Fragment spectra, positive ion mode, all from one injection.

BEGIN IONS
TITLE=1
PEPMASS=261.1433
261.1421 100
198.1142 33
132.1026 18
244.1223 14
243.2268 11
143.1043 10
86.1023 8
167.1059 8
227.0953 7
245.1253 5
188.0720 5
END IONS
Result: The ion is C11H21N2O5+. This scan alone may not settle the call. RT 1.4 min.

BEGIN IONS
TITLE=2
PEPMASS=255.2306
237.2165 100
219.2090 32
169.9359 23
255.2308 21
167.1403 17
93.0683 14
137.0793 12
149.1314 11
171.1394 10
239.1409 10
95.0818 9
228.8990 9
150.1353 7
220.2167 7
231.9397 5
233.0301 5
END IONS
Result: Likely formula C16H30O2 ([M+H]+, ion C16H31O2+). RT 1.4 min.

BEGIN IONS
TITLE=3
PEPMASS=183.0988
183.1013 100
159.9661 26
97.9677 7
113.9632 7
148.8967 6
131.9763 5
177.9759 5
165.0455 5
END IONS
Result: Likely inorganic or metal-containing ion. Estimated probability 0.80. RT 1.4 min.

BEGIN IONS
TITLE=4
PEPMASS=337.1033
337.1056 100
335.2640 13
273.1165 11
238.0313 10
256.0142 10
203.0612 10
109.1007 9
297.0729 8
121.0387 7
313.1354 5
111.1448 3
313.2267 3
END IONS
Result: The ion is C18H18NaO5+. This ion alone may not settle the call. RT 1.4 min.

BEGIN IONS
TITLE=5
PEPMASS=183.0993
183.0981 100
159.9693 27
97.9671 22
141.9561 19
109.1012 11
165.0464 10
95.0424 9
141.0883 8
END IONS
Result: Likely inorganic or metal-containing ion. This scan alone may not settle the call. Estimated probability 0.55. RT 1.5 min.

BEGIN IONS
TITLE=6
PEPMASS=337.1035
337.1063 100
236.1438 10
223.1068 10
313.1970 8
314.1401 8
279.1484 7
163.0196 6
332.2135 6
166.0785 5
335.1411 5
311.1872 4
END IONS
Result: Tentative composition C18H18NaO5+. This ion alone may not settle the call. RT 1.5 min.

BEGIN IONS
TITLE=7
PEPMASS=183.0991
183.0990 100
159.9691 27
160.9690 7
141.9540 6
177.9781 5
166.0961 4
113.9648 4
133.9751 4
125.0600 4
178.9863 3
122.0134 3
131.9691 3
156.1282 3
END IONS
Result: Likely inorganic or metal-containing ion. Estimated probability 0.80. RT 1.5 min.

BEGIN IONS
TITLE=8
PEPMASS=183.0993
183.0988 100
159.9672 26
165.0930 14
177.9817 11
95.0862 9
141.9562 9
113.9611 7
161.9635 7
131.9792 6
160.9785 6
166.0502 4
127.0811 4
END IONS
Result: Likely inorganic or metal-containing ion. This scan alone may not settle the call. Estimated probability 0.76. RT 1.5 min.

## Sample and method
Organism: Homo sapiens
Mass spectrometer: maXis
Preparation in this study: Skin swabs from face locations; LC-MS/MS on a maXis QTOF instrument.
This injection: time: day 14, 88 hours after use; material: facial skin swab; treatment: Colgate facial cleanser
Title: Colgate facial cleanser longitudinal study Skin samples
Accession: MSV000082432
